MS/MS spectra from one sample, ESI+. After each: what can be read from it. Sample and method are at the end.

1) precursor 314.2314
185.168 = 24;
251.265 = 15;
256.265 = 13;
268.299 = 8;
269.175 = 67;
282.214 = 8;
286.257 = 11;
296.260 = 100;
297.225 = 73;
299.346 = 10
Best ion formula, uncertain: C17H32NO4+. This scan alone may not settle the call. Much of the strong signal is not assigned to this ion. RT 165 s.

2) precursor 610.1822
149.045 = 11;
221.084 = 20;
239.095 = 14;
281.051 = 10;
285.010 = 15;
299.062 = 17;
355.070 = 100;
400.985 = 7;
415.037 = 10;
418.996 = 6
Reads as siloxane background ion. This scan alone may not settle the call. Estimated probability 0.93. RT 68 s.

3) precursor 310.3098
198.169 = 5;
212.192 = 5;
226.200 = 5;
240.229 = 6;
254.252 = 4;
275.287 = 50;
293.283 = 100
Best ion formula, uncertain: C20H40NO+. Estimated probability 0.60. RT 1887 s.
Fragment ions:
293.283 = C20H37O+ (NH3 lost)

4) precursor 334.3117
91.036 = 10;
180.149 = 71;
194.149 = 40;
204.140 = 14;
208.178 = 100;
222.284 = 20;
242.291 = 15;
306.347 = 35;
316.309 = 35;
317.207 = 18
The ion is C22H40NO+. This scan alone may not settle the call. Much of the strong signal is not assigned to this ion. RT 1475 s.

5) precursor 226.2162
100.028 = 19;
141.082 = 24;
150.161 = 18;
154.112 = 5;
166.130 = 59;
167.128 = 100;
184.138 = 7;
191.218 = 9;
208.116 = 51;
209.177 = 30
Best ion formula, uncertain: C14H28NO+. This scan alone may not settle the call. Much of the strong signal is not assigned to this ion. RT 1828 s.

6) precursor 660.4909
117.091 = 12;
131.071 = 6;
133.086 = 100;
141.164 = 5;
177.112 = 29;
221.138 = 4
Tentatively CCCCCCCCCCOCCOCCOCCOCCOCCOCCOCCOCCOCCOCCOCCO or a related isomer (C32H66O12, [M+NH4]+). Likely class: Organooxygen compounds. Estimated probability 0.52. RT 700 s.
Candidates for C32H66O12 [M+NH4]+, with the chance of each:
CCCCCCCCCCOCCOCCOCCOCCOCCOCCOCCOCCOCCOCCOCCO: 39%
CC(C)CCCCCCCOCCOCCOCCOCCOCCOCCOCCOCCOCCOCCOCCO: 3%
other: 58%
Fragment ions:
221.138 = C10H21O5+
177.112 = C8H17O4+
141.164 = C10H21+
133.086 = C6H13O3+
131.071 = C6H11O3+
117.091 = C6H13O2+

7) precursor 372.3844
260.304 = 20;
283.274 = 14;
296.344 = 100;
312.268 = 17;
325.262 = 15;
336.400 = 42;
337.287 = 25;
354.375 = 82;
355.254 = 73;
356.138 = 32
Best ion formula, uncertain: C23H50NO2+. RT 1804 s.

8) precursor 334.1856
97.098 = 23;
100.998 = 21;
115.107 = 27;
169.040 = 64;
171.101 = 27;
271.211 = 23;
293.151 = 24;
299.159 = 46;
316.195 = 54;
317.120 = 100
Formula: undetermined. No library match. RT 256 s.

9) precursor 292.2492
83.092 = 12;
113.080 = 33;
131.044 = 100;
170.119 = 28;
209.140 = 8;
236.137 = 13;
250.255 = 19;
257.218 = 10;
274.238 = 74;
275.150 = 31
Losses from the precursor: H2O to 274.238. Formula: undetermined. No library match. RT 747 s.

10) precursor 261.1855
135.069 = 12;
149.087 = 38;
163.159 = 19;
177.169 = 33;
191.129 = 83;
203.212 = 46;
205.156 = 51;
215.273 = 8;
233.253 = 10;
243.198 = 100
Best ion formula, uncertain: C17H25O2+. This scan alone may not settle the call. Much of the strong signal is not assigned to this ion. RT 1035 s.

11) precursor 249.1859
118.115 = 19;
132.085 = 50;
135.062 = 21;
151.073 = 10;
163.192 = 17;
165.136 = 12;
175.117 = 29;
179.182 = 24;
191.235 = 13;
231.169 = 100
The ion is C16H25O2+. This scan alone may not settle the call. Much of the strong signal is not assigned to this ion. RT 883 s.

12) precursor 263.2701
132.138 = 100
Best ion formula, uncertain: C14H35N2O2+. This scan alone may not settle the call. Estimated probability 0.67. RT 1707 s.
Fragment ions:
132.138 = C7H18NO+

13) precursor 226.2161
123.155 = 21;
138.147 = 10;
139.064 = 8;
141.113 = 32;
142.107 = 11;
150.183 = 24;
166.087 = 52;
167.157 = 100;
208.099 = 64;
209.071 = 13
Best ion formula, uncertain: C14H28NO+. This scan alone may not settle the call. Much of the strong signal is not assigned to this ion. RT 1201 s.

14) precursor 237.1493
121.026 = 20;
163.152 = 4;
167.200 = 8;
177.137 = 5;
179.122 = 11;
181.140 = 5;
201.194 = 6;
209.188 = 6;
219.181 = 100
The ion is C14H21O3+. This scan alone may not settle the call. Much of the strong signal is not assigned to this ion. RT 556 s.

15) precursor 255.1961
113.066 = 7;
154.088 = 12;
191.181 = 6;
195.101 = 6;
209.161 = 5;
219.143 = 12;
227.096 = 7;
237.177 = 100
The ion is C15H27O3+. This scan alone may not settle the call. Much of the strong signal is not assigned to this ion. RT 431 s.

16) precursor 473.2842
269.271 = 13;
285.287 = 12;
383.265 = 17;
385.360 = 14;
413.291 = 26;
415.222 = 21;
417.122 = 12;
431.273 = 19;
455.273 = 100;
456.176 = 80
Losses from the precursor: H2O to 455.273, C2H2O to 431.273. Formula: undetermined. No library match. RT 60 s.

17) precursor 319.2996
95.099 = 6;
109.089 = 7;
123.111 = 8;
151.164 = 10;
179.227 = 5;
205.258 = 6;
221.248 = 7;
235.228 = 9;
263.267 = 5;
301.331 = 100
The ion is C22H39O+. This scan alone may not settle the call. Much of the strong signal is not assigned to this ion. RT 1255 s.

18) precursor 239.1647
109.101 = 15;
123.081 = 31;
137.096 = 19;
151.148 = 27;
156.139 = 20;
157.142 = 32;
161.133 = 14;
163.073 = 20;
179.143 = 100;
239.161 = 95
Losses from the precursor: C2H4O2 to 179.143. Small ions: 161.133 C12H17+, 151.148 C11H19+, 109.101 C8H13+. Formula: undetermined. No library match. RT 328 s.

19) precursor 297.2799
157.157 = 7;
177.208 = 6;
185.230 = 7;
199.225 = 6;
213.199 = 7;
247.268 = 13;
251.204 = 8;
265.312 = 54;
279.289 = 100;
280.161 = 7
Best ion formula, uncertain: C19H37O2+. This scan alone may not settle the call. Much of the strong signal is not assigned to this ion. RT 1542 s.

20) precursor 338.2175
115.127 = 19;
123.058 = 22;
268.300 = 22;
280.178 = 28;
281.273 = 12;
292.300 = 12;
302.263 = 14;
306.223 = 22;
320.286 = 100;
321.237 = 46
Best ion formula, uncertain: C15H32NO7+. Another ion of the same compound would help confirm this. Much of the strong signal is not assigned to this ion. RT 269 s.

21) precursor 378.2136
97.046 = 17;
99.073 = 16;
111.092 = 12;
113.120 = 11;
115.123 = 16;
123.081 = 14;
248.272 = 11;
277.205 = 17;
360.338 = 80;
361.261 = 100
Small ions: 115.123 C6H15N2+, 111.092 C6H11N2+. Formula: undetermined. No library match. RT 421 s.

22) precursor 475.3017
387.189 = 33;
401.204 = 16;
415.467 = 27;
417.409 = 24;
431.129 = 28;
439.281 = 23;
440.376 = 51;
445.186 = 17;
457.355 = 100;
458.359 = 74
Losses from the precursor: 2 H2O to 439.281. Formula: undetermined. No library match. RT 48 s.

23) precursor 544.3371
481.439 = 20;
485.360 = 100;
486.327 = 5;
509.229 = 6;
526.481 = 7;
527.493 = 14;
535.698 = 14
The ion is C26H52NNaO7P+. This scan alone may not settle the call. Much of the strong signal is not assigned to this ion. RT 1218 s.

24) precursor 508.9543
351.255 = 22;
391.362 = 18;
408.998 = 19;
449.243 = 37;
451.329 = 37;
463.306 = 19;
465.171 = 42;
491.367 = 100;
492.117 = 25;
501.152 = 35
Reads as inorganic or metal-containing ion. This scan alone may not settle the call. Estimated probability 0.78. RT 64 s.

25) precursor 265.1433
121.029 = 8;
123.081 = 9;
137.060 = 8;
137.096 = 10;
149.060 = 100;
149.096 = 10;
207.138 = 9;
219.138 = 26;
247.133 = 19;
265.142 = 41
The ion is C15H21O4+. This scan alone may not settle the call. Estimated probability 0.94. RT 290 s.
Fragment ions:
265.142 = C15H21O4+ precursor
247.133 = C15H19O3+ (H2O lost)
219.138 = C14H19O2+ (CH2O2 lost)
207.138 = C13H19O2+ (C2H2O2 lost)
149.096 = C10H13O+
149.060 = C9H9O2+
137.096 = C9H13O+
137.060 = C8H9O2+
123.081 = C8H11O+
121.029 = C7H5O2+

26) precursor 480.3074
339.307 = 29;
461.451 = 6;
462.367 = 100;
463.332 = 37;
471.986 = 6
The ion is C23H47NO7P+. This scan alone may not settle the call. Much of the strong signal is not assigned to this ion. RT 1263 s.

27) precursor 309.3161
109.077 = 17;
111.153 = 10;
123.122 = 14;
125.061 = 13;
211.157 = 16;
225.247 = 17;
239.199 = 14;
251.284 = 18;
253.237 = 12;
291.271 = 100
The ion is C21H41O+. This scan alone may not settle the call. Much of the strong signal is not assigned to this ion. RT 1759 s.

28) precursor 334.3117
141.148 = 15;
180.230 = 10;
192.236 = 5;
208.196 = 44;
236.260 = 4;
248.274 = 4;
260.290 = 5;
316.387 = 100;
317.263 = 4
The ion is C22H40NO+. This scan alone may not settle the call. Much of the strong signal is not assigned to this ion. RT 1538 s.

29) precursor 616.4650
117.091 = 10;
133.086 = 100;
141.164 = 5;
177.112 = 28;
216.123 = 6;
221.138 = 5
Tentatively CCCCCCCCCCOCCOCCOCCOCCOCCOCCOCCOCCOCCOCCO or a related isomer (C30H62O11, [M+NH4]+). Likely class: Organooxygen compounds. Estimated probability 0.52. RT 707 s.
Candidates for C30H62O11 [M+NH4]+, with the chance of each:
CCCCCCCCCCOCCOCCOCCOCCOCCOCCOCCOCCOCCOCCO: 35%
other: 65%
Fragment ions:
221.138 = C10H21O5+
216.123 = C10H18NO4+
177.112 = C8H17O4+
141.164 = C10H21+
133.086 = C6H13O3+
117.091 = C6H13O2+

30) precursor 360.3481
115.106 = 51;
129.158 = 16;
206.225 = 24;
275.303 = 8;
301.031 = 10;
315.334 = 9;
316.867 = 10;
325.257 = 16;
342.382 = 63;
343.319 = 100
Best ion formula, uncertain: C21H46NO3+. RT 1793 s.

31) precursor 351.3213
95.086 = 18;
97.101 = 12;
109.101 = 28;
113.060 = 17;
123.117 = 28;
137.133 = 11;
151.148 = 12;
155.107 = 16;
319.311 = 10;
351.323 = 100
Small ions: 137.133 C10H17+, 123.117 C9H15+, 109.101 C8H13+, 97.101 C7H13+, 95.086 C7H11+. Formula: undetermined. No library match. RT 1869 s.

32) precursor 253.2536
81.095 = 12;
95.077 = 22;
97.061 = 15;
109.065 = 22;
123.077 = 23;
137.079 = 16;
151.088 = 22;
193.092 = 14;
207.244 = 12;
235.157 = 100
The ion is C17H33O+. This scan alone may not settle the call. Much of the strong signal is not assigned to this ion. RT 1357 s.

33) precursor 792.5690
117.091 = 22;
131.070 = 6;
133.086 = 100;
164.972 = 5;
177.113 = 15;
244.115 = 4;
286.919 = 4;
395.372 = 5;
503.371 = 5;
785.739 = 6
Likely CCCCCCCCCCOCCOCCOCCOCCOCCOCCOCCOCCOCCOCCOCCOCCOCCOCCO or a close isomer (C38H78O15, [M+NH4]+). Likely class: Organooxygen compounds. Estimated probability 0.75. RT 686 s.
Candidates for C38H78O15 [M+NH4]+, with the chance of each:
CCCCCCCCCCOCCOCCOCCOCCOCCOCCOCCOCCOCCOCCOCCOCCOCCOCCO: 75%
other: 25%
Fragment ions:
177.113 = C8H17O4+
133.086 = C6H13O3+
131.070 = C6H11O3+
117.091 = C6H13O2+

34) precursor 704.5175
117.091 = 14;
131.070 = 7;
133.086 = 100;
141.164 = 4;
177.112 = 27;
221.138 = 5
Tentatively CCCCCCCCCCOCCOCCOCCOCCOCCOCCOCCOCCOCCOCCOCCOCCO or a related isomer (C34H70O13, [M+NH4]+). Likely class: Organooxygen compounds. Estimated probability 0.56. RT 698 s.
Candidates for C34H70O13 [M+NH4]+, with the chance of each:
CCCCCCCCCCOCCOCCOCCOCCOCCOCCOCCOCCOCCOCCOCCOCCO: 56%
other: 44%
Fragment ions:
221.138 = C10H21O5+
177.112 = C8H17O4+
141.164 = C10H21+
133.086 = C6H13O3+
131.070 = C6H11O3+
117.091 = C6H13O2+

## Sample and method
Organism: Homo sapiens
Acquired on: LTQ Orbitrap Velos
Preparation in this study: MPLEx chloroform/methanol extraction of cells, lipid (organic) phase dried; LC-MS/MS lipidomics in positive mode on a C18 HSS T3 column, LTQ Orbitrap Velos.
Treatment: mock infection (control)
Material: primary lung fibroblasts
Time: 24 h
Method: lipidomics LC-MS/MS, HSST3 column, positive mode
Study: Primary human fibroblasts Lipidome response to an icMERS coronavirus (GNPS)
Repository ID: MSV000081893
